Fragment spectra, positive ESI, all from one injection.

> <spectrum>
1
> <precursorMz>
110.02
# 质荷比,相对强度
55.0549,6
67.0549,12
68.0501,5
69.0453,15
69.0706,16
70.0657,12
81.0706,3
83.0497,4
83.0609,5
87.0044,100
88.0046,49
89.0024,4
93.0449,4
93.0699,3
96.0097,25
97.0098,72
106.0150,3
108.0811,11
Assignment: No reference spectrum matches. Formula: undetermined. Elutes at 826 s.

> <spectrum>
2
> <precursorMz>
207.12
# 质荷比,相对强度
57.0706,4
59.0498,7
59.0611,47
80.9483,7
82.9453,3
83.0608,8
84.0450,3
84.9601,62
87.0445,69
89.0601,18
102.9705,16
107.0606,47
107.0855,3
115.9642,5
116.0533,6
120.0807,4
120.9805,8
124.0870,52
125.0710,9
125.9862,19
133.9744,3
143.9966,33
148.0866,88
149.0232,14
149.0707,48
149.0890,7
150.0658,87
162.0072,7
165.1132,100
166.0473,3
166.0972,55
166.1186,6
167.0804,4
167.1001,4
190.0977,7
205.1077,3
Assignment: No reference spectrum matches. Formula: undetermined. By mass alone: 125.0710 C6H9N2O+, 124.0870 C6H10N3+. Elutes at 826 s.

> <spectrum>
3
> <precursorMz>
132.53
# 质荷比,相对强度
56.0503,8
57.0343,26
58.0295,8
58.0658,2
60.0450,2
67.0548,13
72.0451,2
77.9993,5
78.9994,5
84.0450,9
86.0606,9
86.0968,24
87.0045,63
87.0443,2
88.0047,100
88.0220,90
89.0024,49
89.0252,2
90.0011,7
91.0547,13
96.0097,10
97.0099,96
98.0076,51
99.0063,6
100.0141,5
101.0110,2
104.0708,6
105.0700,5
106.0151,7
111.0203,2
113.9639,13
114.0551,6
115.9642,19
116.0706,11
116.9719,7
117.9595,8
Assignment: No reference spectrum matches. Formula: undetermined. Elutes at 826 s.

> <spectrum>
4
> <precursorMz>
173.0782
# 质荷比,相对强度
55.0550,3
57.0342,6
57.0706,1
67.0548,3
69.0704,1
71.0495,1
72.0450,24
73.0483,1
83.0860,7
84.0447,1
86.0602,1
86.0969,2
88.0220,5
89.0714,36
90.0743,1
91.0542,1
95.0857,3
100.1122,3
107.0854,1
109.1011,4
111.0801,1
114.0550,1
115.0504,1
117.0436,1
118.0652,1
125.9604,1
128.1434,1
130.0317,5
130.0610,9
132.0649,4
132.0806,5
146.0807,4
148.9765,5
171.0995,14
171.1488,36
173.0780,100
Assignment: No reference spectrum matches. Formula: undetermined. Elutes at 827 s.

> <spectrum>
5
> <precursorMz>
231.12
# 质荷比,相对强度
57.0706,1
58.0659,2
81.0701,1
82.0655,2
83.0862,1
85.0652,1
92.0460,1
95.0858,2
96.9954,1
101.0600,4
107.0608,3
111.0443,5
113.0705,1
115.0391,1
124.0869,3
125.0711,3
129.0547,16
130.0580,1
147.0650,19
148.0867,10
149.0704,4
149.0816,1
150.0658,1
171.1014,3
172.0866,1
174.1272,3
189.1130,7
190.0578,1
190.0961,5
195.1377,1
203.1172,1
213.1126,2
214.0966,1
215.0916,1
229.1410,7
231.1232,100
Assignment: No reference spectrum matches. Formula: undetermined. By mass alone: 149.0816 C6H13O4+, 125.0711 C6H9N2O+, 124.0869 C6H10N3+, 95.0858 C7H11+, 81.0701 C6H9+, 57.0706 C4H9+. Elutes at 830 s.

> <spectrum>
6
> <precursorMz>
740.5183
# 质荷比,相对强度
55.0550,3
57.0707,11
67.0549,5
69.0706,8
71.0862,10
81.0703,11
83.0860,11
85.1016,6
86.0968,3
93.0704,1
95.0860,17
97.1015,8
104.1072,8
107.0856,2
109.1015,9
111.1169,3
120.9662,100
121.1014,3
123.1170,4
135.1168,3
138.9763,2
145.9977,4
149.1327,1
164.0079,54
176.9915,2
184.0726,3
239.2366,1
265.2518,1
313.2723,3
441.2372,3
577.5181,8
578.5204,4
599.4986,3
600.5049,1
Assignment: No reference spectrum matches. Formula: undetermined. By mass alone: 109.1015 C8H13+, 104.1072 C5H14NO+, 97.1015 C7H13+, 95.0860 C7H11+, 85.1016 C6H13+, 83.0860 C6H11+, 81.0703 C6H9+, 71.0862 C5H11+, 69.0706 C5H9+. Elutes at 830 s.

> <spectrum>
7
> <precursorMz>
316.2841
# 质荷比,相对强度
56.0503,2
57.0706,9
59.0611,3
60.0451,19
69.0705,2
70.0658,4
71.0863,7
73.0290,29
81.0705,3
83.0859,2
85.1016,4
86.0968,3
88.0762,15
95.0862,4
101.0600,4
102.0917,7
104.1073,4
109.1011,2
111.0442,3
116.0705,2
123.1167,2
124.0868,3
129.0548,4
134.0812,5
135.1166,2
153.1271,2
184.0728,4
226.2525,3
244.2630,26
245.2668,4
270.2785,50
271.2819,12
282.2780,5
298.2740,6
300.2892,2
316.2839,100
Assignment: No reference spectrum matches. Formula: undetermined. By mass alone: 134.0812 C5H12NO3+, 111.0442 C6H7O2+, 104.1073 C5H14NO+, 102.0917 C5H12NO+, 101.0600 C5H9O2+, 95.0862 C7H11+, 88.0762 C4H10NO+, 86.0968 C5H12N+, 85.1016 C6H13+, 81.0705 C6H9+, 73.0290 C3H5O2+, 71.0863 C5H11+, 70.0658 C4H8N+, 60.0451 C2H6NO+, 59.0611 C2H7N2+. Elutes at 833 s.

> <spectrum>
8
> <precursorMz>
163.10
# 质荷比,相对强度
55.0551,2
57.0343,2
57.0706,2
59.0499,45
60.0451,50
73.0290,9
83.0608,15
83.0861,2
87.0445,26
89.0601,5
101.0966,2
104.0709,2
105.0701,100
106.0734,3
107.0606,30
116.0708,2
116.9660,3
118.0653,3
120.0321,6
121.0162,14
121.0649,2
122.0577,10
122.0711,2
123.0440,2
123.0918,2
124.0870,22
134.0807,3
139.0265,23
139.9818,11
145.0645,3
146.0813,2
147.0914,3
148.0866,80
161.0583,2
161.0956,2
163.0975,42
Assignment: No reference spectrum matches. Formula: undetermined. By mass alone: 107.0606 C6H7N2+, 105.0701 C8H9+, 83.0608 C4H7N2+. Elutes at 834 s.

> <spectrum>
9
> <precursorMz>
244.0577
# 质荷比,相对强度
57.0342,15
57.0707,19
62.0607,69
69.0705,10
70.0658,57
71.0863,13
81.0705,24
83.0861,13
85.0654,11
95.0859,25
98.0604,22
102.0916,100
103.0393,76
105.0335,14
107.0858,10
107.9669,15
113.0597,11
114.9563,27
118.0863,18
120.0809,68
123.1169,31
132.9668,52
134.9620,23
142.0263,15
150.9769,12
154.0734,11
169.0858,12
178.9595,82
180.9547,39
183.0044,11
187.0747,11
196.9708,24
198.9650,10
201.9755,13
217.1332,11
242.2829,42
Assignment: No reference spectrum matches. Formula: undetermined. By mass alone: 120.0809 C8H10N+, 118.0863 C5H12NO2+, 113.0597 C6H9O2+, 103.0393 C4H7O3+, 102.0916 C5H12NO+, 98.0604 C5H8NO+, 85.0654 C5H9O+, 81.0705 C6H9+, 70.0658 C4H8N+, 69.0705 C5H9+, 62.0607 C2H8NO+, 57.0342 C3H5O+. Often a marker: 120.0809 (phenylalanine immonium), 70.0658 (proline immonium); isomers are possible. Elutes at 835 s.

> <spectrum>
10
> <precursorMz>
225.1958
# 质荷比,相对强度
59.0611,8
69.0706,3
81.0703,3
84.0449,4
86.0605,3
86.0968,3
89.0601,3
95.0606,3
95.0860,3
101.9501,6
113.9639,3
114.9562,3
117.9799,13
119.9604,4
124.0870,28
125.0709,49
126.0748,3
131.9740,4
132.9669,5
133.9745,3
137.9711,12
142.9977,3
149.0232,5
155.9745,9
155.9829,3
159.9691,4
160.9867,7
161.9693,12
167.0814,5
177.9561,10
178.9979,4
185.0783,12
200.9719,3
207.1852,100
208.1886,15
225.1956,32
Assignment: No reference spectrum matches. Formula: undetermined. By mass alone: 125.0709 C6H9N2O+, 59.0611 C2H7N2+. Elutes at 836 s.

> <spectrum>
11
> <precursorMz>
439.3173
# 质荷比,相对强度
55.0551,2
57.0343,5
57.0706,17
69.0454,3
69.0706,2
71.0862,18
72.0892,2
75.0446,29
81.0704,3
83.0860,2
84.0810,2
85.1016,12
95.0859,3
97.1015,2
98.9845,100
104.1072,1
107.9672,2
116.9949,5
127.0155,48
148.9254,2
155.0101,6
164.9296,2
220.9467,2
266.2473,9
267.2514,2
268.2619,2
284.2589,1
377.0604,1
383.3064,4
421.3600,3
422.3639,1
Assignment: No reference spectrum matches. Formula: undetermined. By mass alone: 85.1016 C6H13+, 75.0446 C3H7O2+, 71.0862 C5H11+. Elutes at 836 s.

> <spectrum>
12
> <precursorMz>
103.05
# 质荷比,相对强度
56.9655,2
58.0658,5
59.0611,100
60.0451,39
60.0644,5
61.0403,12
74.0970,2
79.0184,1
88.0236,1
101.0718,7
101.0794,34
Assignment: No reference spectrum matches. Formula: undetermined. By mass alone: 60.0451 C2H6NO+, 59.0611 C2H7N2+. Elutes at 836 s.

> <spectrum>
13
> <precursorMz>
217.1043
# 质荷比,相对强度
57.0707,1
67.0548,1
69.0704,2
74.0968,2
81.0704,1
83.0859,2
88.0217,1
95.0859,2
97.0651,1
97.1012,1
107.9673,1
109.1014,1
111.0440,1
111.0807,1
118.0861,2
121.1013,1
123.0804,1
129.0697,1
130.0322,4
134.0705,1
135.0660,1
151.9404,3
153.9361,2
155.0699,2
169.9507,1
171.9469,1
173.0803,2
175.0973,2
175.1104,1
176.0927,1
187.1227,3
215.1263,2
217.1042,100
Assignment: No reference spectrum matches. Formula: undetermined. By mass alone: 135.0660 C5H11O4+, 129.0697 C10H9+, 81.0704 C6H9+, 67.0548 C5H7+. Elutes at 837 s.

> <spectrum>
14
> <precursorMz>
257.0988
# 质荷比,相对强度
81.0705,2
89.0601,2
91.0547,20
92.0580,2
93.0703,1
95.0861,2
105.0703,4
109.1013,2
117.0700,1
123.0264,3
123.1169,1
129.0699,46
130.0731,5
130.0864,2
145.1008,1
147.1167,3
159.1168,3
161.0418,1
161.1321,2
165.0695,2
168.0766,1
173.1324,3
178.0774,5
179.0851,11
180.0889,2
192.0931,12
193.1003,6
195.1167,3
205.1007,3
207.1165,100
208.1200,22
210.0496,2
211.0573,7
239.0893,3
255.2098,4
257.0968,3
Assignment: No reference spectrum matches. Formula: undetermined. By mass alone: 129.0699 C10H9+, 91.0547 C7H7+. Often a marker: 91.0547 (benzyl or tropylium); isomers are possible. Elutes at 837 s.

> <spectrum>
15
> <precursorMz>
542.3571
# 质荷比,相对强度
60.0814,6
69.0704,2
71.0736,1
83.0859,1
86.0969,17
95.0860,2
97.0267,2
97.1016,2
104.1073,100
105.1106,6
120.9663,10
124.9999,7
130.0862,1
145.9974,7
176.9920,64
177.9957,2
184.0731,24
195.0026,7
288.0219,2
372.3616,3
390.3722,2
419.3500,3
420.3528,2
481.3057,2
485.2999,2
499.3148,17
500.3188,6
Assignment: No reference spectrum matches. Formula: undetermined. By mass alone: 104.1073 C5H14NO+, 86.0969 C5H12N+, 60.0814 C3H10N+. Often a marker: 104.1073 (choline); isomers are possible. Elutes at 837 s.

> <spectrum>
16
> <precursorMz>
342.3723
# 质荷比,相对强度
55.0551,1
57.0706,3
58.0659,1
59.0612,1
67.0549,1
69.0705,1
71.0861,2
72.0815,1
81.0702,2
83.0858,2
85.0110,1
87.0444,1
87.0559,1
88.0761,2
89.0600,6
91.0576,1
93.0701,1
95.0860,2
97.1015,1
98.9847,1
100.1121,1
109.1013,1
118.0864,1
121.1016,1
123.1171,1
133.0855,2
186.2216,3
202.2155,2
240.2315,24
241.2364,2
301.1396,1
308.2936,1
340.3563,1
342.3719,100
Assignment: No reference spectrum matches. Formula: undetermined. By mass alone: 118.0864 C5H12NO2+, 95.0860 C7H11+, 89.0600 C4H9O2+, 88.0761 C4H10NO+, 83.0858 C6H11+, 81.0702 C6H9+, 72.0815 C4H10N+, 71.0861 C5H11+, 69.0705 C5H9+, 67.0549 C5H7+, 57.0706 C4H9+. Often a marker: 89.0600 (polyethylene glycol unit); isomers are possible. Elutes at 838 s.

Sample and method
Species: Nostoc punctiforme
Instrument: Q Exactive
Preparation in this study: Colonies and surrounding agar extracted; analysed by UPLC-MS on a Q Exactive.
Run details: strain: ATCC 29133 (PCC 73102); extract: colony and surrounding agar; medium: BG11 agar (with nitrogen); genotype: pks2 knockout
Data set: Nostoc punctiforme ATCC 29133
Accession: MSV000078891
